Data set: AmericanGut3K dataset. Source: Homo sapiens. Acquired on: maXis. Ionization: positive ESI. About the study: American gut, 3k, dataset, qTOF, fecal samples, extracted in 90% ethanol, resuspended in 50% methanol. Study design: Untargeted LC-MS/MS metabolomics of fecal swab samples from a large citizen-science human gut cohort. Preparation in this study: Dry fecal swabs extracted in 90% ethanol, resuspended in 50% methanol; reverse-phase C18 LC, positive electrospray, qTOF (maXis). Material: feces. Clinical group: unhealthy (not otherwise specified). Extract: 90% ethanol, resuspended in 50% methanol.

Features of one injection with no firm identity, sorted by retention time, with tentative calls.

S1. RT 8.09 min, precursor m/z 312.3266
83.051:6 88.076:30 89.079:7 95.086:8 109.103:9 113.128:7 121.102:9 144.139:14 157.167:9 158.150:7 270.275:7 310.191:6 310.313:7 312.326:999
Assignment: Tentative composition C20H42NO+.

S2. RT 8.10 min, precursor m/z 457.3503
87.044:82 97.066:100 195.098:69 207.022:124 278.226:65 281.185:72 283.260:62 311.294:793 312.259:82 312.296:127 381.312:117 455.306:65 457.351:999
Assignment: Tentative composition C26H49O6+. A better scan would help confirm this.
Fragment ions: 457.351 = C26H49O6+ precursor; 311.294 = C20H39O2+; 97.066 = C6H9O+; 87.044 = C4H7O2+

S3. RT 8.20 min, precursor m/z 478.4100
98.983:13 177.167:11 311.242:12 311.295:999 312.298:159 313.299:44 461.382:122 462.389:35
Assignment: Composition C26H56NO6+; not identified further. Some main peaks are unassigned, so the spectrum may be mixed.

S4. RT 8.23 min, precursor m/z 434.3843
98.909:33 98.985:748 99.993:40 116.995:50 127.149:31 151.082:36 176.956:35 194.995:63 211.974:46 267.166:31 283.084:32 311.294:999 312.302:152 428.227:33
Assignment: Composition C24H52NO5+; not identified further. Some main peaks are unassigned, so the spectrum may be mixed.

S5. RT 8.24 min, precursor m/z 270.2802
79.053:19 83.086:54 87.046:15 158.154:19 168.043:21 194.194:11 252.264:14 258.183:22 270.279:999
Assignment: Composition C17H36NO+; not identified further. A better scan would help confirm this.

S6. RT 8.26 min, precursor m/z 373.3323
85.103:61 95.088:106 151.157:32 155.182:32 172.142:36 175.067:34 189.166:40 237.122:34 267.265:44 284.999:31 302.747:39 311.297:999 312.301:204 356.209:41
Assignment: Likely formula C22H44O4 ([M+H]+, ion C22H45O4+). A better scan would help confirm this.
Structure candidates for C22H44O4 [M+H]+, most likely first: 2-(2-hydroxyethoxy)ethyl octadecanoate, CCCCCCCCCCCCCCCCCC(=O)OCCOCCO 0.37; 2-(2-hydroxyethoxy)ethyl 16-methylheptadecanoate, CC(C)CCCCCCCCCCCCCCC(=O)OCCOCCO 0.12; 2-(2-hydroxyethoxy)ethyl 2-octyldecanoate, CCCCCCCCC(CCCCCCCC)C(=O)OCCOCCO 0.03; none of these 0.48
Fragment ions: 311.297 = C20H39O2+ (C2H6O2 lost)

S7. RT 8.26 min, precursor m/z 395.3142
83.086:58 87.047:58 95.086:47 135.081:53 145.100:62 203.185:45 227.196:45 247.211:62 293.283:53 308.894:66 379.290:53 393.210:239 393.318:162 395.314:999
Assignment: Tentative composition C24H43O4+. A better scan would help confirm this.

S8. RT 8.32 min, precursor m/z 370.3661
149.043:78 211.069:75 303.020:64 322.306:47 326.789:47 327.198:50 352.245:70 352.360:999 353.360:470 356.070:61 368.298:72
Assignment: Composition C23H48NO2+; not identified further. A better scan would help confirm this.
Fragment ions: 352.360 = C23H46NO+ (H2O lost)

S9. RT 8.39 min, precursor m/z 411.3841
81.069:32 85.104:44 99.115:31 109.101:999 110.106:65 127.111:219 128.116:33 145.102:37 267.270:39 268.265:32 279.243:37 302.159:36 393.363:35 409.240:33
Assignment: Likely formula C26H50O3 ([M+H]+, ion C26H51O3+). A better scan would help confirm this.
Fragment ions: 127.111 = C8H15O+; 109.101 = C8H13+

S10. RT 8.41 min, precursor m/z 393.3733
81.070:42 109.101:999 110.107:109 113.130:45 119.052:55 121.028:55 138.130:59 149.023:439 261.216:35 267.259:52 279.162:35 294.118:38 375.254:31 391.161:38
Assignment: Composition C26H49O2+; not identified further. A better scan would help confirm this.
Fragment ions: 109.101 = C8H13+; 81.070 = C6H9+

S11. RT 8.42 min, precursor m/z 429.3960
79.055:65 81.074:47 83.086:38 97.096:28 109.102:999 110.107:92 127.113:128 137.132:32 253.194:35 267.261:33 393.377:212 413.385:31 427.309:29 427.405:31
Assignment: Tentative composition C26H53O4+. A better scan would help confirm this.
Fragment ions: 127.113 = C8H15O+; 109.102 = C8H13+; 79.055 = C6H7+

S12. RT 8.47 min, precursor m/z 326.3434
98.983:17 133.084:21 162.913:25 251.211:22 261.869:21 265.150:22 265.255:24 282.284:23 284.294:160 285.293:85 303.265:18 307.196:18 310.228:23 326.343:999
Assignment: Tentative composition C21H44NO+. A better scan would help confirm this.

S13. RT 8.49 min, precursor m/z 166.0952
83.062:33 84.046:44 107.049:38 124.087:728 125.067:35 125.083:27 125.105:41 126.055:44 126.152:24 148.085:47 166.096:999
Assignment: Likely formula C8H11N3O ([M+H]+, ion C8H12N3O+).
Structure candidates for C8H11N3O [M+H]+, most likely first: CC(=O)Nc1ccc(C)c(N)n1 (in silico) 0.08; CC(=O)Nc1cc(C)cc(N)n1 (in silico) 0.04; CC(=O)Nc1nc(N)ccc1C (in silico) 0.03; none of these 0.85
Fragment ions: 166.096 = C8H12N3O+ precursor; 124.087 = C6H10N3+ (C2H2O lost); 107.049 = C7H7O+ (CH5N3 lost); 84.046 = C4H6NO+ (C4H6N2 lost)

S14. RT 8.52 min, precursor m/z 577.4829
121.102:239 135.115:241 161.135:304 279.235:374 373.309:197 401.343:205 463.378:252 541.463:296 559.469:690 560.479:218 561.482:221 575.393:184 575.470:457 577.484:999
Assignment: Tentative composition C36H65O5+.

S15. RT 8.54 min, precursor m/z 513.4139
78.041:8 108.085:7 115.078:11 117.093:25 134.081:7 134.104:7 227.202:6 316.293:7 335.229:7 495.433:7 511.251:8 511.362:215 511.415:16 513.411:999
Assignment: Tentative composition C28H58NaO6+. This ion alone may not settle the call.

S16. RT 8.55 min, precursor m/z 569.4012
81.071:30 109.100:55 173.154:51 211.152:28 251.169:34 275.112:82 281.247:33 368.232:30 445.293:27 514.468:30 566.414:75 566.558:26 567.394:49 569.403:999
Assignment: Tentative composition C30H58NaO8+. A better scan would help confirm this.

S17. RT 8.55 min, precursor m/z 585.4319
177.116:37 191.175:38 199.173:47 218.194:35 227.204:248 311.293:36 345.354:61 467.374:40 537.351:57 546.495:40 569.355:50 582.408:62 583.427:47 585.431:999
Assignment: No confident match or formula.

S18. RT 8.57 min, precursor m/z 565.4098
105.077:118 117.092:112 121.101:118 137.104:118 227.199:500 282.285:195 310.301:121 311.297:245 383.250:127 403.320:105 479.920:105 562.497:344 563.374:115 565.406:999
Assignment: Fragments with one fitting formula: 121.101 C9H13+, 117.092 C6H13O2+.

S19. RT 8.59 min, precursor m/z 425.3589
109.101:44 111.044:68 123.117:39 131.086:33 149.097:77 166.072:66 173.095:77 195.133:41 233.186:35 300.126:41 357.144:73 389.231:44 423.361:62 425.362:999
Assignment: Tentative composition C24H50NaO4+. This ion alone may not settle the call.

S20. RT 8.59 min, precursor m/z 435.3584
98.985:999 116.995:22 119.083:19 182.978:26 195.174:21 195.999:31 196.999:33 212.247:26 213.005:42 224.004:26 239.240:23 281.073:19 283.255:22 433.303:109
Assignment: Tentatively Tris(2-ethylhexyl)phosphate, CCCCC(CC)COP(=O)(OCC(CC)CCCC)OCC(CC)CCCC or a related isomer (C24H51O4P, [M+H]+). A better scan would help confirm this.
Structure candidates for C24H51O4P [M+H]+, most likely first: Tris(2-ethylhexyl)phosphate, CCCCC(CC)COP(=O)(OCC(CC)CCCC)OCC(CC)CCCC 0.31; trioctyl phosphate, CCCCCCCCOP(=O)(OCCCCCCCC)OCCCCCCCC 0.04; didodecyl hydrogen phosphate, CCCCCCCCCCCCOP(=O)(O)OCCCCCCCCCCCC 0.03; none of these 0.62
Fragment ions: 98.985 = H4O4P+

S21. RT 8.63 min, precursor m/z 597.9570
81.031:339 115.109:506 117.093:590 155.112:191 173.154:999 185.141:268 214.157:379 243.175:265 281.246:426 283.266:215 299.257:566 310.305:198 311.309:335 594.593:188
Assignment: Not annotated.

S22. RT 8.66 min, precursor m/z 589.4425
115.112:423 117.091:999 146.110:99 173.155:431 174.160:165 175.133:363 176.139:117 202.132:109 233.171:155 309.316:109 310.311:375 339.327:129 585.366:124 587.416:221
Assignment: Tentative composition C36H61O6+. A better scan would help confirm this.
Fragment ions: 339.327 = C22H43O2+; 309.316 = C21H41O+; 175.133 = C9H19O3+; 173.155 = C10H21O2+; 117.091 = C6H13O2+; 115.112 = C7H15O+

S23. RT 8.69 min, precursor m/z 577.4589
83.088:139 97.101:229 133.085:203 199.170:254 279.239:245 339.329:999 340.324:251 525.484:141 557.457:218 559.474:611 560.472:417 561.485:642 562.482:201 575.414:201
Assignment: Neutral losses: HF to 557.457. Fragments with one fitting formula: 97.101 C7H13+.

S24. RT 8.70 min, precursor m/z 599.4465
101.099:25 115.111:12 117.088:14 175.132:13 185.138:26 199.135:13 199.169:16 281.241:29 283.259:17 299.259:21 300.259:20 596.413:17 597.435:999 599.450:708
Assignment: Tentative composition C32H64NaO8+. This ion alone may not settle the call.

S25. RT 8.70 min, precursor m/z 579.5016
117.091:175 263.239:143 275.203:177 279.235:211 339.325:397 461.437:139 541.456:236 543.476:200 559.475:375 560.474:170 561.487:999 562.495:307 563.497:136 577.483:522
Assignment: Tentative composition C36H67O5+. A better scan would help confirm this.
Structure candidates for C36H66O5 [M+H]+, most likely first: CCCCCCC(O)CC=CCCCCCCCC(=O)OC(CC=CCCCCCCCC(=O)O)CCCCCC 0.08; 10-[(Z)-10-hydroxyoctadec-12-enoyl]oxyoctadec-12-enoic acid, CCCCCC=CCC(O)CCCCCCCCC(=O)OC(CC=CCCCCC)CCCCCCCCC(=O)O 0.04; none of these 0.88
Fragment ions: 562.495 = C36H66O4+•; 561.487 = C36H65O4+ (H2O lost); 543.476 = C36H63O3+ (2 H2O lost); 461.437 = C31H57O2+; 339.325 = C22H43O2+; 263.239 = C18H31O+; 117.091 = C6H13O2+

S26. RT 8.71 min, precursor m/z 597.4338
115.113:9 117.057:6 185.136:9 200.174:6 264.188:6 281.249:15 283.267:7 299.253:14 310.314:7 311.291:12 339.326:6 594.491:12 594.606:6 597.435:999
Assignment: Tentative composition C32H62NaO8+. This ion alone may not settle the call.

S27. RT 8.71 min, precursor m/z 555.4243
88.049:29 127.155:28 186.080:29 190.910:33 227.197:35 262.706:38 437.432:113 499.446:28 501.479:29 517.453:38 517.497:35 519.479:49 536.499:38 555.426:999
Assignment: Tentative composition C30H60NaO7+. A better scan would help confirm this.

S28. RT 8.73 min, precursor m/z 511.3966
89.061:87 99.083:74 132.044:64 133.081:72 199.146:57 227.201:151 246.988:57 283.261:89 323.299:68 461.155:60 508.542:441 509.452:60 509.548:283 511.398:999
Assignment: Tentative composition C28H56NaO6+. A better scan would help confirm this.

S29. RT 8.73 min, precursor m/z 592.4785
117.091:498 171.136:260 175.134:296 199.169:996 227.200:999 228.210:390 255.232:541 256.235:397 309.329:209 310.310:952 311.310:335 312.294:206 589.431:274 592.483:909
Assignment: Tentative composition C32H66NO8+.
Fragment ions: 592.483 = C32H66NO8+ precursor; 310.310 = C20H40NO+; 255.232 = C16H31O2+; 227.200 = C14H27O2+; 199.169 = C12H23O2+; 175.134 = C9H19O3+; 117.091 = C6H13O2+
